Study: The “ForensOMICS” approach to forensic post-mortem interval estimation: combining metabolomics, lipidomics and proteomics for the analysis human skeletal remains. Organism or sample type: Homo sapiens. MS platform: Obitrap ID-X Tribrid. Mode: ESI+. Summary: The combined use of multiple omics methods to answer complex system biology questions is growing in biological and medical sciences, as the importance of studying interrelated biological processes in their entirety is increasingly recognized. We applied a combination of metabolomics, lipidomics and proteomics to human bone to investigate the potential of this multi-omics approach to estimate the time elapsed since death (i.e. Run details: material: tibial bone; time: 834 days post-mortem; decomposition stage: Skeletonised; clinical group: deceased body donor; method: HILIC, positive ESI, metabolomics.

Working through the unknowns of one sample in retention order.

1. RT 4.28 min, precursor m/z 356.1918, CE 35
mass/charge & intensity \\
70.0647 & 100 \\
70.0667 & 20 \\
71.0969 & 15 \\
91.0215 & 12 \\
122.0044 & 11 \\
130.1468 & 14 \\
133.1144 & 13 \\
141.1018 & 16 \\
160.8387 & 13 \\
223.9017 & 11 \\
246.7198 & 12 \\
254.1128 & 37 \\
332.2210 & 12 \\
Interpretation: No formula scored well. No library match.

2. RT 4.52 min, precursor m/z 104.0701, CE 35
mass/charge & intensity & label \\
58.0649 & 100 & C3H8N+ (CH2O2 lost) \\
62.9288 & 57 &  \\
75.0436 & 64 & C3H7O2+ (CH3N lost) \\
80.9013 & 52 &  \\
Interpretation: Ion C4H10NO2+, likely [M+H]+ of C4H9NO2; structure open. Likely class: Carboxylic acids and derivatives.
Candidates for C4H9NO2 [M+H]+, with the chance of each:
18% N-Ethylglycine, CCNCC(=O)O
9% Dimethylglycine, CN(C)CC(=O)O
6% 2-aminobutyric acid, CCC(N)C(=O)O
67% not listed

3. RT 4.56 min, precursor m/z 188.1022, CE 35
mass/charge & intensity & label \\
60.0553 & 100 &  \\
63.9792 & 12 &  \\
64.0322 & 13 &  \\
69.0331 & 22 & C4H5O+ \\
86.0596 & 26 & C4H8NO+ \\
101.0593 & 16 & C5H9O2+ (C2H5N3O lost) \\
108.1381 & 14 &  \\
143.0807 & 14 & C6H11N2O2+ (CH3NO lost) \\
173.9168 & 13 &  \\
Interpretation: Best ion formula, uncertain: C7H14N3O3+.

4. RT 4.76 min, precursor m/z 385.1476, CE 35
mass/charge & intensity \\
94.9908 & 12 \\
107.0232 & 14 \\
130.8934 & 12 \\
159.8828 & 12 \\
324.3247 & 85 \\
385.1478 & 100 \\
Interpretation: Best ion formula, uncertain: C17H22N4NaO5+. This ion alone may not settle the call. Much of the strong signal is not assigned to this ion.

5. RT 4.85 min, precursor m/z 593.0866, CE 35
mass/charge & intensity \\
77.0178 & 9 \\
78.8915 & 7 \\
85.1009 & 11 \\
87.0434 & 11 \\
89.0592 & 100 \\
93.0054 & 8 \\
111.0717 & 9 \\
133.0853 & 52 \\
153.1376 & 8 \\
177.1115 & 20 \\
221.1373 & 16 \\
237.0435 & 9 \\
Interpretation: Formula candidates: C24H21N2O16+, score 0.29. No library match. The spectrum may be mixed.

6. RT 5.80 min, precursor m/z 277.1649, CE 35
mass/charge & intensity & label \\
114.1016 & 22 & C5H12N3+ \\
140.9362 & 11 &  \\
147.0434 & 100 & C9H7O2+ \\
157.0489 & 32 &  \\
238.0864 & 11 &  \\
238.7957 & 12 &  \\
260.1392 & 10 &  \\
277.1651 & 33 & precursor \\
Interpretation: [M+H]+ of C14H20N4O2; best candidate, uncertain: Coumaroyl agmatine, NC(N)=NCCCCNC(=O)C=Cc1ccc(O)cc1.
Candidates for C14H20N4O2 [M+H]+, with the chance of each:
58% Coumaroyl agmatine, NC(N)=NCCCCNC(=O)C=Cc1ccc(O)cc1
42% not listed

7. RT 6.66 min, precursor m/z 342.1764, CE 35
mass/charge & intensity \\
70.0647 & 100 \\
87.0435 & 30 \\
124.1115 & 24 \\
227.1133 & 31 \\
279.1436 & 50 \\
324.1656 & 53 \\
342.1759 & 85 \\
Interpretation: Losses from the precursor: H2O to 324.1656. No formula scored well. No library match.

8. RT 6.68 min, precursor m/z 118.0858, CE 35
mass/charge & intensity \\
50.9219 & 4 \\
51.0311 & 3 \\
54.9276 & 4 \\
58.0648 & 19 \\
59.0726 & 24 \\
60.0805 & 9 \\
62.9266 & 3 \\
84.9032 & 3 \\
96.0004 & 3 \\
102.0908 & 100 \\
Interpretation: The ion is C5H12NO2+.

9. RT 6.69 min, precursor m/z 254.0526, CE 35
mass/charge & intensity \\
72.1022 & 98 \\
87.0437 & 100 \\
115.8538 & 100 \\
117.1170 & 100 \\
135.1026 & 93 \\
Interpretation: The ion is C8H13KN3O4+. This ion alone may not settle the call. Much of the strong signal is not assigned to this ion.

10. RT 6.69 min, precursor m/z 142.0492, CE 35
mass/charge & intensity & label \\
55.9302 & 16 &  \\
59.9299 & 23 &  \\
61.9010 & 12 &  \\
68.0491 & 100 & C4H6N+ (C2H2O3 lost) \\
83.9111 & 14 &  \\
86.0594 & 15 & C4H8NO+ (C2O2 lost) \\
95.0342 & 15 &  \\
100.0751 & 24 &  \\
103.9326 & 15 &  \\
110.0558 & 14 &  \\
113.9630 & 22 &  \\
114.0543 & 40 & C5H8NO2+ (CO lost) \\
Interpretation: Best ion formula, uncertain: C6H8NO3+.

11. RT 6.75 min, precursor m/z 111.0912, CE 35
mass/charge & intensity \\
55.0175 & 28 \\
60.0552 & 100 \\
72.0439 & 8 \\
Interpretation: No formula scored well. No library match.

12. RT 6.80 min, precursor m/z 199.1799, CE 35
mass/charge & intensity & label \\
70.0646 & 19 & C4H8N+ \\
81.9210 & 7 &  \\
86.0959 & 60 & C5H12N+ \\
88.0752 & 100 & C4H10NO+ \\
92.8659 & 6 &  \\
163.9469 & 6 &  \\
Interpretation: Best ion formula, uncertain: C11H23N2O+.
Candidates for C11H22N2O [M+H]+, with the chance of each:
11% 2-(2-hexyl-4,5-dihydroimidazol-1-yl)ethanol, CCCCCCC1=NCCN1CCO
89% not listed

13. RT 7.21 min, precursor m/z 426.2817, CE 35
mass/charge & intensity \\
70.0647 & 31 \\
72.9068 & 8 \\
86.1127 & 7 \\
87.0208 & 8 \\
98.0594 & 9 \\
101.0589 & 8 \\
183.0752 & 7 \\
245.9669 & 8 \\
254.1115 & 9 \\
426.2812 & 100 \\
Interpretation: No formula scored well. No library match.

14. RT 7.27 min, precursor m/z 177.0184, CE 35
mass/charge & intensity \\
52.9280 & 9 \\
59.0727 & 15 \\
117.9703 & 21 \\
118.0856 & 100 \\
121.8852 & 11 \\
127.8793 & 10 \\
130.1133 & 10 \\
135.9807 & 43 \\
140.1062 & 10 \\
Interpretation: No formula scored well. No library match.

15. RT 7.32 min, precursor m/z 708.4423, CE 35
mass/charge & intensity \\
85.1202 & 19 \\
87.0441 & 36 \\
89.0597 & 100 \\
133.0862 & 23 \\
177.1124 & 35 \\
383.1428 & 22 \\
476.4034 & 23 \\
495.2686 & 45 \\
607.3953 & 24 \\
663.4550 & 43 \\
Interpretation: No formula scored well. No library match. The spectrum may be mixed.

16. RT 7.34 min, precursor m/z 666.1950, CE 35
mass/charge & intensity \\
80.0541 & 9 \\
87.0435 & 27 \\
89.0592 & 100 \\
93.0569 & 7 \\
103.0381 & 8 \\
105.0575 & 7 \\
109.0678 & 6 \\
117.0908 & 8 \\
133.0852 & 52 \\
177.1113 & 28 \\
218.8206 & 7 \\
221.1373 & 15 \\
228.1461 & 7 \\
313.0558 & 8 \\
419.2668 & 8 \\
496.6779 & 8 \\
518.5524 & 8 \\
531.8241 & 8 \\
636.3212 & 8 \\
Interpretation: No formula scored well. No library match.
